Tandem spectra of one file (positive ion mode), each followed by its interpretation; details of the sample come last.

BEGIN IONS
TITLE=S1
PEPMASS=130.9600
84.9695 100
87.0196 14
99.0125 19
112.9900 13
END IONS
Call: Likely inorganic or metal-containing ion. This scan alone may not settle the call. Observed at 88 s.

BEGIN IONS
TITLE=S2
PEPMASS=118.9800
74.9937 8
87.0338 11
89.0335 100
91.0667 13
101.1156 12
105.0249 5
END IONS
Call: Likely inorganic or metal-containing ion. This scan alone may not settle the call. Observed at 49 s.

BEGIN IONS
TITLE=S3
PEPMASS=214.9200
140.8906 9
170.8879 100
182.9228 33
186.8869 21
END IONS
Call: Likely inorganic or metal-containing ion. Observed at 94 s.

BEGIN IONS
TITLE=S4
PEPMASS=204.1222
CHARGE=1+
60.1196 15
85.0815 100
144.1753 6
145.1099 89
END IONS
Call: Composition C9H18NO4+; not identified further. This scan alone may not settle the call. Some main peaks are unassigned, so the spectrum may be mixed. Observed at 120 s.

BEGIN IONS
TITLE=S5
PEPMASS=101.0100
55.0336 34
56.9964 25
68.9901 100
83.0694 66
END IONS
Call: Likely inorganic or metal-containing ion. This scan alone may not settle the call. Observed at 88 s.

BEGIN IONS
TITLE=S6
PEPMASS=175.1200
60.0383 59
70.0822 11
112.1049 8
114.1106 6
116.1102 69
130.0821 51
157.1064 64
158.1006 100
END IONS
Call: Tentative composition C6H15N4O2+. Some main peaks are unassigned, so the spectrum may be mixed. Observed at 111 s.

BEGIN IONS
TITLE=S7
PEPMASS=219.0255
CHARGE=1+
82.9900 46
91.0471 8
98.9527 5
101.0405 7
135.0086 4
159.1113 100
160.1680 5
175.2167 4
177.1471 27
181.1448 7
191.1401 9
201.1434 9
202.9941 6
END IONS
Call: Likely inorganic or metal-containing ion. This scan alone may not settle the call. Observed at 115 s.

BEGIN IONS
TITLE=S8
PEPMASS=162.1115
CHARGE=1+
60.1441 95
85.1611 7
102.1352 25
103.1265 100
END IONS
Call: Tentative composition C7H16NO3+. This scan alone may not settle the call. Some main peaks are unassigned, so the spectrum may be mixed. Observed at 117 s.

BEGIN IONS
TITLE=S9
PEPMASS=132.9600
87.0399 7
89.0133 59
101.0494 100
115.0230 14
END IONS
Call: Likely inorganic or metal-containing ion. This scan alone may not settle the call. Observed at 87 s.

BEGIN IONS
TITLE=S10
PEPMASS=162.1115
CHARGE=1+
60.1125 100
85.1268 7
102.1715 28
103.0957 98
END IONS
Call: Tentative composition C7H16NO3+. This scan alone may not settle the call. Some main peaks are unassigned, so the spectrum may be mixed. Observed at 112 s.

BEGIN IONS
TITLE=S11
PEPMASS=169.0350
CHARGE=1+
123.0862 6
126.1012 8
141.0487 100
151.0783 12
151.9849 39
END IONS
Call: Tentative composition C5H5N4O3+. This scan alone may not settle the call. Some main peaks are unassigned, so the spectrum may be mixed. Observed at 214 s.

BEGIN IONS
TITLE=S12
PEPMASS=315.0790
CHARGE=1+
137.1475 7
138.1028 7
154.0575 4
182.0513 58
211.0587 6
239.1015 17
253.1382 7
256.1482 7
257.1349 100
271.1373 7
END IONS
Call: Tentative composition C10H16N2NaO8+. This scan alone may not settle the call. Some main peaks are unassigned, so the spectrum may be mixed. Observed at 210 s.

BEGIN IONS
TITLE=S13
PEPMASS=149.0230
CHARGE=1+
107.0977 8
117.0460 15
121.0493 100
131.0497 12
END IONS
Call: Tentative composition C8H5O3+. This scan alone may not settle the call. Some main peaks are unassigned, so the spectrum may be mixed. Observed at 29 s.

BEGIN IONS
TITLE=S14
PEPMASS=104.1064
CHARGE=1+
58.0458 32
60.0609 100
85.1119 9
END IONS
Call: Composition C5H14NO+; not identified further. This scan alone may not settle the call. Some main peaks are unassigned, so the spectrum may be mixed. Observed at 113 s.

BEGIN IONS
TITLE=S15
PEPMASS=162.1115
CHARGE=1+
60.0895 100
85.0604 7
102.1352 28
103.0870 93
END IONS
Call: Tentative composition C7H16NO3+. This scan alone may not settle the call. Some main peaks are unassigned, so the spectrum may be mixed. Observed at 124 s.

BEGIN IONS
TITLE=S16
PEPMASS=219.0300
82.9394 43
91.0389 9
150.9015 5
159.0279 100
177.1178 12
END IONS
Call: Likely inorganic or metal-containing ion. This scan alone may not settle the call. Observed at 108 s.

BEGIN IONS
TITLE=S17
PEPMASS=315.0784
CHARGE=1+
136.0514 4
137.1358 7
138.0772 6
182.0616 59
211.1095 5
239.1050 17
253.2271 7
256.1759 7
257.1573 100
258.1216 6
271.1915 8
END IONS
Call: Tentative composition C10H16N2NaO8+. This scan alone may not settle the call. Some main peaks are unassigned, so the spectrum may be mixed. Observed at 122 s.

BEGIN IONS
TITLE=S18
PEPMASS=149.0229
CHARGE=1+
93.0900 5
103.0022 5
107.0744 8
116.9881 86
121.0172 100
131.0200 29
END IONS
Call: Tentative composition C8H5O3+. This scan alone may not settle the call. Some main peaks are unassigned, so the spectrum may be mixed. Observed at 87 s.

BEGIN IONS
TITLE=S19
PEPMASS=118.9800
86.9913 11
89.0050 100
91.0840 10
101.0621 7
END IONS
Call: Likely inorganic or metal-containing ion. This scan alone may not settle the call. Observed at 27 s.

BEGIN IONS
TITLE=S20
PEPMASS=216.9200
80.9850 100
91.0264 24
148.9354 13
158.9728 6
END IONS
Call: Likely inorganic or metal-containing ion. This scan alone may not settle the call. Observed at 104 s.

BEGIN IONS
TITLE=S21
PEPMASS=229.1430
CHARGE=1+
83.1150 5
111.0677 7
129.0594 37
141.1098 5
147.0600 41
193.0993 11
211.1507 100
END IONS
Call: Composition C12H21O4+; not identified further. This scan alone may not settle the call. Some main peaks are unassigned, so the spectrum may be mixed. Observed at 35 s.

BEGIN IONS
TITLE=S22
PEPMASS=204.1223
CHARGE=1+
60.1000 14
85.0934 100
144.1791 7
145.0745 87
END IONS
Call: Tentative composition C9H18NO4+. This scan alone may not settle the call. Some main peaks are unassigned, so the spectrum may be mixed. Observed at 135 s.

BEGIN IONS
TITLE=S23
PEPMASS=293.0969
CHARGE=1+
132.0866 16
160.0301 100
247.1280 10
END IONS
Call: Composition C10H17N2O8+; not identified further. This scan alone may not settle the call. Some main peaks are unassigned, so the spectrum may be mixed. Observed at 120 s.

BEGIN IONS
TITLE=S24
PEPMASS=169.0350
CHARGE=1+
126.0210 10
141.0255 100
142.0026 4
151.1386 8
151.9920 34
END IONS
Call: Tentative composition C5H5N4O3+. This scan alone may not settle the call. Some main peaks are unassigned, so the spectrum may be mixed. Observed at 177 s.

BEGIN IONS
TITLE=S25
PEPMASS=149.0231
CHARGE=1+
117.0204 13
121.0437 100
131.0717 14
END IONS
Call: Tentative composition C8H5O3+. This scan alone may not settle the call. Some main peaks are unassigned, so the spectrum may be mixed. Observed at 51 s.

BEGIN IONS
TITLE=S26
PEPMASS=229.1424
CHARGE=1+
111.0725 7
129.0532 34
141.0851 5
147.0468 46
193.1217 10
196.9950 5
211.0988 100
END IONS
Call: Composition C12H21O4+; not identified further. This scan alone may not settle the call. Some main peaks are unassigned, so the spectrum may be mixed. Observed at 7 s.

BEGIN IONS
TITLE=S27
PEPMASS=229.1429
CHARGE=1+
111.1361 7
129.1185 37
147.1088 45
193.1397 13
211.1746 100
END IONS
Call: Composition C12H21O4+; not identified further. This scan alone may not settle the call. Some main peaks are unassigned, so the spectrum may be mixed. Observed at 85 s.

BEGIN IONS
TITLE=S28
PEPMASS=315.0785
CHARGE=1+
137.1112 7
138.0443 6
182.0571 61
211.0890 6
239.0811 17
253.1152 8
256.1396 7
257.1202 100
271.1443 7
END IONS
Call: Tentative composition C10H16N2NaO8+. This scan alone may not settle the call. Some main peaks are unassigned, so the spectrum may be mixed. Observed at 160 s.

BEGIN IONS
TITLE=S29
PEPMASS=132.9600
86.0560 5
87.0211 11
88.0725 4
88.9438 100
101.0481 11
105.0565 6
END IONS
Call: Likely inorganic or metal-containing ion. This scan alone may not settle the call. Observed at 34 s.

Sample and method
Organism: Homo sapiens
Mass spectrometer: LTQ Orbitrap Velos (Thermo Scientific)
Preparation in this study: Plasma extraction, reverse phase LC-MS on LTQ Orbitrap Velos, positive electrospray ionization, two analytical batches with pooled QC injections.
Sample metadata: material: maternal plasma
Title: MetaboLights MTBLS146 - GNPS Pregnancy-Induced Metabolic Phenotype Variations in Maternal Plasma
